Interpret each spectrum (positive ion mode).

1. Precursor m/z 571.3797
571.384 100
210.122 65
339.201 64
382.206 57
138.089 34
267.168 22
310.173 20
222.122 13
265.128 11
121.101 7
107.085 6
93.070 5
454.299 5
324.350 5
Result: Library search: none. No confident formula. By mass alone: 121.101 C9H13+, 107.085 C8H11+, 93.070 C7H9+. Observed at 6.1 min.

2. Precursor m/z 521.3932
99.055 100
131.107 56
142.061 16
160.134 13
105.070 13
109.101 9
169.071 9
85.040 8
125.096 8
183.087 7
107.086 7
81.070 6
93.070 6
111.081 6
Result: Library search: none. No confident formula. By mass alone: 142.061 C5H8N3O2+, 131.107 C7H15O2+, 99.055 C4H7N2O+. Observed at 6.7 min.

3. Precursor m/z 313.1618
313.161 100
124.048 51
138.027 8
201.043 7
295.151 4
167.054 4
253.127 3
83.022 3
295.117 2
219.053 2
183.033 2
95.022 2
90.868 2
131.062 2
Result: Tentative composition C14H26NaO6+. This scan alone may not settle the call. Observed at 2.0 min.

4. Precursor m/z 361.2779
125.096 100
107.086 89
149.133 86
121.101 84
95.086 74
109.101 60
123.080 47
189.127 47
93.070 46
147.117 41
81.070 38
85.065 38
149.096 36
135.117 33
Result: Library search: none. Candidate ion formulas, none certain: C20H41O3S+ (100% of fragment height). By mass alone: 149.133 C11H17+, 121.101 C9H13+, 107.086 C8H11+. Observed at 5.4 min.

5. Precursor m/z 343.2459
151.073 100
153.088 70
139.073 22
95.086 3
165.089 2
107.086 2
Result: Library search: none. Candidate ion formulas, none certain: C17H36NaO5+ (95% of fragment height). Observed at 4.0 min.

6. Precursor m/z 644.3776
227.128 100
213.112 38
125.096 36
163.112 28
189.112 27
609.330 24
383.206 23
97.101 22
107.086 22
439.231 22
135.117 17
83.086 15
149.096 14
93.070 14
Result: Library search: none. Candidate ion formulas, none certain: C34H55NNaO9+ (95% of fragment height). By mass alone: 163.112 C11H15O+, 107.086 C8H11+, 97.101 C7H13+. Observed at 5.4 min.

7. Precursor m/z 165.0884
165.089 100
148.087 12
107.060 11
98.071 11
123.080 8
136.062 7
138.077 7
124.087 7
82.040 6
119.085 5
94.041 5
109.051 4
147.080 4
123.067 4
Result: Main product ions: 138.077 C5H8N5+, 136.062 C5H6N5+, 109.051 C4H5N4+, 98.071 C4H8N3+, 94.041 C4H4N3+, 82.040 C3H4N3+. Tentative composition C6H9N6+. Observed at 7.3 min.

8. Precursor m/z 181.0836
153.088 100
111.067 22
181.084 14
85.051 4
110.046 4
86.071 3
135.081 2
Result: C6H9N6O+; most likely C6H8N6O as [M+H]+. No structure assigned. Observed at 4.8 min.

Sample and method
Organism listed for the study: Homo sapiens
Instrument: Q Exactive
Study design: Surface swabs from homes were collected with ethanol-moistened swabs and extracted with ethanol to characterise the chemistry of the indoor human habitat. Runs are swab samples from surfaces plus solvent blanks.
Run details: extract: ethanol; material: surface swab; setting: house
Dataset: Homechem LCMS data
Keywords: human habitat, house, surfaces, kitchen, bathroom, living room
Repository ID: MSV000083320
